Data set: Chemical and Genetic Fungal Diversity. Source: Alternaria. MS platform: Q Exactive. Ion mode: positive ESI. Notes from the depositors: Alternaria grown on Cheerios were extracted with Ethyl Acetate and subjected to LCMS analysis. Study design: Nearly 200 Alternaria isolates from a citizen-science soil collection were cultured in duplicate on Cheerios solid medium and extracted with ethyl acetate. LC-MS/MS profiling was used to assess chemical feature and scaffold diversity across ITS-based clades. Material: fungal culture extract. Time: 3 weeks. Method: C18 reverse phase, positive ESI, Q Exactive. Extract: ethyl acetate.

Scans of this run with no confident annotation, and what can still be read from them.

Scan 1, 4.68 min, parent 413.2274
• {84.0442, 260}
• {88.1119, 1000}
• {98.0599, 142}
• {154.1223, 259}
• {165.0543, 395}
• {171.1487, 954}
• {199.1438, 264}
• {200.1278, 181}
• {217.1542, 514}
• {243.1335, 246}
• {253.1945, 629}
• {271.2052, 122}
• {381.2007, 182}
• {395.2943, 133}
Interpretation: Tentative composition C20H33N2O7+. Another ion of the same compound would help confirm this.
Fragment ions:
381.2007 C19H29N2O6+ loss of CH4O
271.2052 C19H27O+
253.1945 C19H25+
243.1335 C11H19N2O4+
217.1542 C10H21N2O3+
200.1278 C10H18NO3+
199.1438 C10H19N2O2+
171.1487 C9H19N2O+
165.0543 C9H9O3+
154.1223 C9H16NO+
98.0599 C5H8NO+
88.1119 C5H14N+
84.0442 C4H6NO+

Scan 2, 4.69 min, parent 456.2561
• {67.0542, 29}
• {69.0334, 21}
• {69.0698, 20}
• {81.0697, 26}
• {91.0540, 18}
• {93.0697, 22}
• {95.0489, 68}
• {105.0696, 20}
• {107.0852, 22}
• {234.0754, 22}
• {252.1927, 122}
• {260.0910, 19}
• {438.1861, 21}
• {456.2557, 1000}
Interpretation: Tentative composition C22H35N5NaO4+. Another ion of the same compound would help confirm this.
Fragment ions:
456.2557 precursor
260.0910 C14H14NO4+
252.1927 C13H27NNaO2+
107.0852 C8H11+
105.0696 C8H9+
95.0489 C6H7O+
93.0697 C7H9+
91.0540 C7H7+
81.0697 C6H9+
69.0698 C5H9+
69.0334 C4H5O+
67.0542 C5H7+

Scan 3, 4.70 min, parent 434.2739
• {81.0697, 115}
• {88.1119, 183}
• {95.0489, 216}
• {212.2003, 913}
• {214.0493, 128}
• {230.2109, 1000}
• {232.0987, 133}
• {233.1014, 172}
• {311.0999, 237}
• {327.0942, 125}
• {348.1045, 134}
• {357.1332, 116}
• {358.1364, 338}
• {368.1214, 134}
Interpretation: C22H36N5O4+; most likely C22H32N4O4 as [M+NH4]+. No structure assigned. A better scan would help confirm this.
Fragment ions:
232.0987 C16H12N2+•
230.2109 C13H28NO2+
214.0493 C12H8NO3+
212.2003 C13H26NO+
95.0489 C6H7O+
88.1119 C5H14N+
81.0697 C6H9+

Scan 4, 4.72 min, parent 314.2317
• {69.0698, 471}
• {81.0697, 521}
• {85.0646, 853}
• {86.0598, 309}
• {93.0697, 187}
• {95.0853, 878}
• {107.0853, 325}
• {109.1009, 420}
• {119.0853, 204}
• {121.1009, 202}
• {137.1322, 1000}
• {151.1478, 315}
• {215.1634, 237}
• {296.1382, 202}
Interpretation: Ranked ion formulas (unconfirmed): C17H32NO4+ (score 0.87, explains 96%). If C17H32NO4+: fragment formulas: 215.1634 C12H23O3+, 151.1478 C11H19+, 137.1322 C10H17+, 119.0853 C9H11+, 109.1009 C8H13+, 107.0853 C8H11+, 95.0853 C7H11+, 93.0697 C7H9+, 86.0598 C4H8NO+, 85.0646 C5H9O+, 81.0697 C6H9+, 69.0698 C5H9+.

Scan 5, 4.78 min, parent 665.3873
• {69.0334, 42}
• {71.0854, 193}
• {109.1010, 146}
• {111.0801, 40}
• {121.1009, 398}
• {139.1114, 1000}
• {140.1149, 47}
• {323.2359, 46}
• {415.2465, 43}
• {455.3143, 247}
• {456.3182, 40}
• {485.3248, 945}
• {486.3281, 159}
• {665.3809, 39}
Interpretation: C36H57O11+; most likely C36H56O11 as [M+H]+. No structure assigned.
Fragment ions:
665.3809 precursor
485.3248 C30H45O5+
455.3143 C29H43O4+
415.2465 C25H35O5+
323.2359 C23H31O+
139.1114 C9H15O+
111.0801 C7H11O+
109.1010 C8H13+
71.0854 C5H11+
69.0334 C4H5O+

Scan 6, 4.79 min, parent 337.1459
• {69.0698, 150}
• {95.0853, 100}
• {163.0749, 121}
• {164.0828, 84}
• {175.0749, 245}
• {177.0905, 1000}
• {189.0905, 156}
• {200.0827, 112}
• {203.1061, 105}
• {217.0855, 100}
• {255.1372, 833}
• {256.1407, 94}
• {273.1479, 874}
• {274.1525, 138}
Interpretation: Ranked ion formulas (unconfirmed): C18H25O4S+ (score 0.86, explains 89%). If C18H25O4S+: main product ions: 273.1479 C17H21O3+, 255.1372 C17H19O2+, 217.0855 C13H13O3+, 203.1061 C13H15O2+, 189.0905 C12H13O2+, 177.0905 C11H13O2+, 175.0749 C11H11O2+, 163.0749 C10H11O2+, 95.0853 C7H11+, 69.0698 C5H9+.

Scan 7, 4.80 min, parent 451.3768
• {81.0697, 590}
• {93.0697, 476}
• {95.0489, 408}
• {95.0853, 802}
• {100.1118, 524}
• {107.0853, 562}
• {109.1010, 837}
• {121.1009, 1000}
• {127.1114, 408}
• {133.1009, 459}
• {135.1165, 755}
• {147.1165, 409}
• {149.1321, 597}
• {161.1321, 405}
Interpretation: Small ions: 161.1321 C12H17+, 149.1321 C11H17+, 147.1165 C11H15+, 135.1165 C10H15+, 133.1009 C10H13+, 127.1114 C8H15O+, 109.1010 C8H13+, 107.0853 C8H11+, 100.1118 C6H14N+, 95.0853 C7H11+, 95.0489 C6H7O+, 93.0697 C7H9+, 81.0697 C6H9+.

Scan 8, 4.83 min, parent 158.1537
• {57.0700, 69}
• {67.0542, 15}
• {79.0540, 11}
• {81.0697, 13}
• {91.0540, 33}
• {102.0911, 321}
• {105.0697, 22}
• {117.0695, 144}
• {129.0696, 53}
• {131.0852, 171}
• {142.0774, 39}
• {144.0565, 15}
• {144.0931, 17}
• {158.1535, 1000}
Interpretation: Composition C9H20NO+; not identified further. A better scan would help confirm this.

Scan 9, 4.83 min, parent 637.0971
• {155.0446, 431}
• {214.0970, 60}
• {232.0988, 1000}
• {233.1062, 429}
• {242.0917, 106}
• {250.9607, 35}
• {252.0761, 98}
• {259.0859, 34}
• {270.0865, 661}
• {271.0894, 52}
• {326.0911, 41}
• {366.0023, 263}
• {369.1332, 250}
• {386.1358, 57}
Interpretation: Tentative composition C31H25O13S+. A better scan would help confirm this. Some main peaks are unassigned, so the spectrum may be mixed.

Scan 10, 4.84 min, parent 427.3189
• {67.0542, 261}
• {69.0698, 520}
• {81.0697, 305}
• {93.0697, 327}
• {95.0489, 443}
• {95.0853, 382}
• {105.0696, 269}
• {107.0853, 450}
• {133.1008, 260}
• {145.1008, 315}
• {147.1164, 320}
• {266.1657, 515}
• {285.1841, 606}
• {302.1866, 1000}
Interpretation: C28H43O3+; most likely C28H42O3 as [M+H]+. No structure assigned. Likely class: Steroids and steroid derivatives.
Fragment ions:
302.1866 C19H26O3+•
285.1841 C19H25O2+
266.1657 C19H22O+•
147.1164 C11H15+
145.1008 C11H13+
133.1008 C10H13+
107.0853 C8H11+
105.0696 C8H9+
95.0853 C7H11+
95.0489 C6H7O+
93.0697 C7H9+
81.0697 C6H9+
69.0698 C5H9+
67.0542 C5H7+

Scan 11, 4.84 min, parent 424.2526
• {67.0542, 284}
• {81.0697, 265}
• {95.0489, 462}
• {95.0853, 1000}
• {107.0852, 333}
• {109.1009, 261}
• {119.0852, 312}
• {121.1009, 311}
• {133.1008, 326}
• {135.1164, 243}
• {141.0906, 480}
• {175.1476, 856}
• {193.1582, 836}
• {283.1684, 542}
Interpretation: Ranked ion formulas (unconfirmed): C19H38NO9+ (score 0.70, explains 90%). If right, neutral C19H34O9, [M+NH4]+. If C19H38NO9+: fragments: 193.1582 C13H21O+, 175.1476 C13H19+, 141.0906 C8H13O2+, 135.1164 C10H15+, 133.1008 C10H13+, 119.0852 C9H11+, 109.1009 C8H13+, 107.0852 C8H11+, 95.0853 C7H11+, 95.0489 C6H7O+, 81.0697 C6H9+, 67.0542 C5H7+. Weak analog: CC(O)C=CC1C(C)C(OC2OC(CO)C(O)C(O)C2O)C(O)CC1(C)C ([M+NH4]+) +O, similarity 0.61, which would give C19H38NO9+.

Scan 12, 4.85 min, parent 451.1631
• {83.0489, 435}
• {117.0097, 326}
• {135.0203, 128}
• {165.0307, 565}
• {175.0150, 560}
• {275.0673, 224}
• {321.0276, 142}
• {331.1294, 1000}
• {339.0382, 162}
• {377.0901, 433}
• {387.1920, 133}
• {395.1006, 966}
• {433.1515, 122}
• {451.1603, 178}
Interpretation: Tentative composition C19H33O8P2+.
Fragment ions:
451.1603 precursor
433.1515 C19H31O7P2+ loss of H2O
395.1006 C15H25O8P2+ loss of C4H8
377.0901 C15H23O7P2+ loss of C4H10O
339.0382 C11H17O8P2+
321.0276 C11H15O7P2+
175.0150 C6H8O4P+
165.0307 C5H10O4P+
135.0203 C4H8O3P+
83.0489 C5H7O+

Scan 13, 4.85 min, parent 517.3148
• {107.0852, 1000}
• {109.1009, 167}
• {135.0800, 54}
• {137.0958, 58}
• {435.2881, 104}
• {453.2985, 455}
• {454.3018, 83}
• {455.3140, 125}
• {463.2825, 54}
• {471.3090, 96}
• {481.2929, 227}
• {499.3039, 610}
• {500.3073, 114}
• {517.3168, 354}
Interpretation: C30H45O7+; most likely C30H44O7 as [M+H]+. No structure assigned.
Fragment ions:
517.3168 precursor
499.3039 C30H43O6+ loss of H2O
481.2929 C30H41O5+ loss of 2 H2O
471.3090 C29H43O5+ loss of CH2O2
463.2825 C30H39O4+ loss of 3 H2O
455.3140 C29H43O4+ loss of CH2O3
453.2985 C29H41O4+ loss of CH2O2 + H2O
435.2881 C29H39O3+ loss of CH6O4
137.0958 C9H13O+
135.0800 C9H11O+
109.1009 C8H13+
107.0852 C8H11+

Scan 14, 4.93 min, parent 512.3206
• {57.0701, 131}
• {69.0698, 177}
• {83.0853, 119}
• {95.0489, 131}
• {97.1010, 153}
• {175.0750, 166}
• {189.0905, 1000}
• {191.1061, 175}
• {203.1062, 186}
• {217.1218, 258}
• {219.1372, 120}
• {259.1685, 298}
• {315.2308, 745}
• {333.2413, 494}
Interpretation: C27H46NO8+; most likely C27H42O8 as [M+NH4]+. No structure assigned.
Fragment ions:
333.2413 C21H33O3+
315.2308 C21H31O2+
259.1685 C17H23O2+
219.1372 C14H19O2+
217.1218 C14H17O2+
203.1062 C13H15O2+
191.1061 C12H15O2+
189.0905 C12H13O2+
175.0750 C11H11O2+
97.1010 C7H13+
95.0489 C6H7O+
83.0853 C6H11+
69.0698 C5H9+
57.0701 C4H9+

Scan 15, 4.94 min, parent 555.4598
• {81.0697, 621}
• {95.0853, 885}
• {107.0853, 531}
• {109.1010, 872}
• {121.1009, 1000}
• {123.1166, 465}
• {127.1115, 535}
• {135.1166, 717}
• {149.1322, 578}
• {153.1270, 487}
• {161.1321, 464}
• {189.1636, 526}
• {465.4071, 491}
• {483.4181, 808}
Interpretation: Ranked ion formulas (unconfirmed): C33H63O6+ (score 0.90, explains 100%). If right, neutral C33H62O6, [M+H]+. If C33H63O6+: main product ions: 483.4181 C33H55O2+, 465.4071 C33H53O+, 189.1636 C14H21+, 161.1321 C12H17+, 153.1270 C10H17O+, 149.1322 C11H17+, 135.1166 C10H15+, 127.1115 C8H15O+, 123.1166 C9H15+, 109.1010 C8H13+, 107.0853 C8H11+, 95.0853 C7H11+, 81.0697 C6H9+.

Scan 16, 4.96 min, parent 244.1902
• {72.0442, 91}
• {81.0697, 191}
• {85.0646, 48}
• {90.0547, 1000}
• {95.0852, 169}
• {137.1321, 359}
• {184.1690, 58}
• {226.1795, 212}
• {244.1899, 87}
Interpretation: C13H26NO3+; most likely C13H25NO3 as [M+H]+. No structure assigned. Likely class: Carboxylic acids and derivatives.
Fragment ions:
244.1899 precursor
226.1795 C13H24NO2+ loss of H2O
184.1690 C11H22NO+ loss of C2H4O2
137.1321 C10H17+
95.0852 C7H11+
90.0547 C3H8NO2+
85.0646 C5H9O+
81.0697 C6H9+
72.0442 C3H6NO+
Chance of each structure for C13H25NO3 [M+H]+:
Ala-C10:0, CCCCCCCCCC(=O)NC(C)C(=O)O: 0.24
other: 0.76

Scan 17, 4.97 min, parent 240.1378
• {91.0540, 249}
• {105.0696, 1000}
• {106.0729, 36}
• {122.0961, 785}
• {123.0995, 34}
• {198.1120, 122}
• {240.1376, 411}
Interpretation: [M+H]+ of C16H17NO, probably 2-phenyl-N-(2-phenylethyl)acetamide, O=C(Cc1ccccc1)NCCc1ccccc1. Likely class: Benzene and substituted derivatives.
Fragment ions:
240.1376 precursor
122.0961 C8H12N+
105.0696 C8H9+
91.0540 C7H7+ benzyl/tropylium
Chance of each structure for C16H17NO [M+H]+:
2-phenyl-N-(2-phenylethyl)acetamide, O=C(Cc1ccccc1)NCCc1ccccc1: 0.72
other: 0.28

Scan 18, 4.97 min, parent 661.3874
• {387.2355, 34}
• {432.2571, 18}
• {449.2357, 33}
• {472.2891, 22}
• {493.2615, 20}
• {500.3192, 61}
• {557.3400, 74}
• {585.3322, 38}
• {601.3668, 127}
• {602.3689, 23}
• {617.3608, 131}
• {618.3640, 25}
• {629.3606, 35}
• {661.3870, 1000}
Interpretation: C31H54N6NaO8+; most likely C31H54N6O8 as [M+Na]+. No structure assigned.
Fragment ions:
661.3870 precursor
629.3606 C30H50N6NaO7+ loss of CH4O
617.3608 C29H50N6NaO7+ loss of C2H4O
601.3668 C29H50N6NaO6+ loss of C2H4O2
557.3400 C27H46N6NaO5+
493.2615 C22H38N4NaO7+

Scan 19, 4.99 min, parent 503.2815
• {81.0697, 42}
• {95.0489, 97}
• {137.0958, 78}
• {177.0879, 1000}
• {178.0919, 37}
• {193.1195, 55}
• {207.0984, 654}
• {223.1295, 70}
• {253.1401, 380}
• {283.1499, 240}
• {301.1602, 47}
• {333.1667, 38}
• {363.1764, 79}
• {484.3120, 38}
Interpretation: C24H40N4NaO6+; most likely C24H40N4O6 as [M+Na]+. No structure assigned. Another ion of the same compound would help confirm this.
Fragment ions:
363.1764 C18H28NaO6+
283.1499 C13H24NaO5+
253.1401 C12H22NaO4+
223.1295 C11H20NaO3+
207.0984 C10H16NaO3+
193.1195 C10H18NaO2+
177.0879 C9H14NaO2+
137.0958 C9H13O+
95.0489 C6H7O+
81.0697 C6H9+

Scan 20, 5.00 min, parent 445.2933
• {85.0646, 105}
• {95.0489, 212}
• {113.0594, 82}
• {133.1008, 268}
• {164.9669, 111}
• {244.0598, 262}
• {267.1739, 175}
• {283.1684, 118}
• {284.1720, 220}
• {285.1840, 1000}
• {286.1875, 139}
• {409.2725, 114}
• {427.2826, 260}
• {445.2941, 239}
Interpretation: C27H41O5+; most likely C27H40O5 as [M+H]+. No structure assigned.
Fragment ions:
445.2941 precursor
427.2826 C27H39O4+ loss of H2O
409.2725 C27H37O3+ loss of 2 H2O
285.1840 C19H25O2+
283.1684 C19H23O2+
267.1739 C19H23O+
133.1008 C10H13+
113.0594 C6H9O2+
95.0489 C6H7O+
85.0646 C5H9O+

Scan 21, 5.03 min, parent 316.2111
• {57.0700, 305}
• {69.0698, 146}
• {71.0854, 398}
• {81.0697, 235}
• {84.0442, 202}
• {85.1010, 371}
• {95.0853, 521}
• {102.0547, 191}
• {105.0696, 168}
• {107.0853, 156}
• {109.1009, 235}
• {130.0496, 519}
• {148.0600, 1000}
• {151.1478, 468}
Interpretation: A weak lead: FA 11:0 amide of glutamic acid, C16H29NO5, [M+H]+.
Fragment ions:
151.1478 C11H19+
148.0600 C5H10NO4+
130.0496 C5H8NO3+
109.1009 C8H13+
107.0853 C8H11+
105.0696 C8H9+
102.0547 C4H8NO2+
95.0853 C7H11+
85.1010 C6H13+
84.0442 C4H6NO+
81.0697 C6H9+
71.0854 C5H11+
69.0698 C5H9+
57.0700 C4H9+

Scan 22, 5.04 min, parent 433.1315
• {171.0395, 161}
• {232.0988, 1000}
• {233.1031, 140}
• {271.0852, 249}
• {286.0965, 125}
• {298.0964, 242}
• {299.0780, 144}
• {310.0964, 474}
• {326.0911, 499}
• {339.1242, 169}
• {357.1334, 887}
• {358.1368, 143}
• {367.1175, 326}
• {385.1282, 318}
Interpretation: C23H21N4O3S+; most likely C23H20N4O3S as [M+H]+. No structure assigned.
Fragment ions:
385.1282 C22H17N4O3+ loss of CH4S
367.1175 C22H15N4O2+ loss of CH6OS
357.1334 C21H17N4O2+ loss of C2H4OS
326.0911 C20H12N3O2+
310.0964 C20H12N3O+
298.0964 C19H12N3O+
286.0965 C18H12N3O+

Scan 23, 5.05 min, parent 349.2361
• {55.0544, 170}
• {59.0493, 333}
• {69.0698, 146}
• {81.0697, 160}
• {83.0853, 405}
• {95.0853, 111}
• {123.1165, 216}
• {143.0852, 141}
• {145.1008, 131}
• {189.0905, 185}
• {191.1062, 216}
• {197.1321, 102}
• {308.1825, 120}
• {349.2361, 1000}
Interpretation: C21H33O4+; most likely C21H32O4 as [M+H]+. No structure assigned.
Fragment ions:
349.2361 precursor
191.1062 C12H15O2+
189.0905 C12H13O2+
145.1008 C11H13+
143.0852 C11H11+
123.1165 C9H15+
95.0853 C7H11+
83.0853 C6H11+
81.0697 C6H9+
69.0698 C5H9+
59.0493 C3H7O+
55.0544 C4H7+

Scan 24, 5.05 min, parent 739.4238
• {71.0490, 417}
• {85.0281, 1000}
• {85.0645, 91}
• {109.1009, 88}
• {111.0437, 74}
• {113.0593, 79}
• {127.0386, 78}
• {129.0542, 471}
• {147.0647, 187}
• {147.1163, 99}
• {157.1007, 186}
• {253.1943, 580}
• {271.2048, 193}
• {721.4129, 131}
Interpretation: [M+H]+ of C39H62O13; a weak lead is CC1OC(OC2C(OC3CCC4(C)C(=CCC5C4CCC4(C)C5CC5OC6(CCC(CO)CO6)C(C)C54)C3)OC(CO)C(O)C2O)C(O)C(O)C1O or something close to it. Likely class: Steroids and steroid derivatives.
Fragment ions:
721.4129 C39H61O12+ loss of H2O
271.2048 C19H27O+
253.1943 C19H25+
157.1007 C12H13+
147.1163 C11H15+
147.0647 C6H11O4+
129.0542 C6H9O3+
127.0386 C6H7O3+
113.0593 C6H9O2+
111.0437 C6H7O2+
109.1009 C8H13+
85.0645 C5H9O+
85.0281 C4H5O2+
71.0490 C4H7O+

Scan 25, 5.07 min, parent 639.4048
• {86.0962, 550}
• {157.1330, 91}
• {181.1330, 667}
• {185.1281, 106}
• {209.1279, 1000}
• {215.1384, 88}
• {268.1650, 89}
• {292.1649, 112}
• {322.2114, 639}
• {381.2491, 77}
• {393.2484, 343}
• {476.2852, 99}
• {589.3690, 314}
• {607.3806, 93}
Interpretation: Tentative composition C31H55N6O8+.
Fragment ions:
607.3806 C30H51N6O7+ loss of CH4O
589.3690 C30H49N6O6+ loss of CH6O2
476.2852 C24H38N5O5+
381.2491 C19H33N4O4+
322.2114 C17H28N3O3+
292.1649 C15H22N3O3+
268.1650 C13H22N3O3+
215.1384 C10H19N2O3+
209.1279 C11H17N2O2+
185.1281 C9H17N2O2+
181.1330 C10H17N2O+
157.1330 C8H17N2O+
86.0962 C5H12N+

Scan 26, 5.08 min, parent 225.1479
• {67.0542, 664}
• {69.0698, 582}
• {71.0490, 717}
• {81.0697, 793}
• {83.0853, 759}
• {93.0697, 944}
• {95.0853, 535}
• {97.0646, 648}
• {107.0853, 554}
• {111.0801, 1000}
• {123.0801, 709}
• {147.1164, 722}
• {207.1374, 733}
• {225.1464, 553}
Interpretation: Losses from the precursor: H2O to 207.1374. Small ions: 147.1164 C11H15+, 123.0801 C8H11O+, 111.0801 C7H11O+, 107.0853 C8H11+, 97.0646 C6H9O+, 95.0853 C7H11+, 93.0697 C7H9+, 83.0853 C6H11+, 81.0697 C6H9+, 71.0490 C4H7O+, 69.0698 C5H9+, 67.0542 C5H7+.

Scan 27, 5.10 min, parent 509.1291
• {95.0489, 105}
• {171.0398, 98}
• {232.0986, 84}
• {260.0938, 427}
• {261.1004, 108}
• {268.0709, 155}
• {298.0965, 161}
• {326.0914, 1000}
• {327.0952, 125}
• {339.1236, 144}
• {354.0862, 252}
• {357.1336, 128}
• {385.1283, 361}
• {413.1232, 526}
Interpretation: Small ions: 171.0398 C6H7N2O4+, 95.0489 C6H7O+.

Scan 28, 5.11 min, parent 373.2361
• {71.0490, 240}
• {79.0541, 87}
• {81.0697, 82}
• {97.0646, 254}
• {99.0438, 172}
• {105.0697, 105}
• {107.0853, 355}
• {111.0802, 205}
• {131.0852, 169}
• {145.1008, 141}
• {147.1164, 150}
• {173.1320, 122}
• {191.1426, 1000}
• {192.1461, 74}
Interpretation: C23H33O4+; most likely C23H32O4 as [M+H]+. No structure assigned.
Fragment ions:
191.1426 C13H19O+
173.1320 C13H17+
147.1164 C11H15+
145.1008 C11H13+
131.0852 C10H11+
111.0802 C7H11O+
107.0853 C8H11+
105.0697 C8H9+
99.0438 C5H7O2+
97.0646 C6H9O+
81.0697 C6H9+
79.0541 C6H7+
71.0490 C4H7O+
Chance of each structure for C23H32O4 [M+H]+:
Prorenoate, CC12CCC(=O)C=C1C1CC1C1C2CCC2(C)C1CCC2(O)CCC(=O)O: 0.27
other: 0.73

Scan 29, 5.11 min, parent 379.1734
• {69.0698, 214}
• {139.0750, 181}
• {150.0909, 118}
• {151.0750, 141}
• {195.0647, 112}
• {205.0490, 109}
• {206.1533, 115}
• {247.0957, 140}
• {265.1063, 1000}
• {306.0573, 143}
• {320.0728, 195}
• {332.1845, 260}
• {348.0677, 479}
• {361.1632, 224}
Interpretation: Tentative composition C20H27O7+.
Fragment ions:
361.1632 C20H25O6+ loss of H2O
265.1063 C14H17O5+
247.0957 C14H15O4+
205.0490 C11H9O4+
195.0647 C10H11O4+
151.0750 C9H11O2+
139.0750 C8H11O2+
69.0698 C5H9+
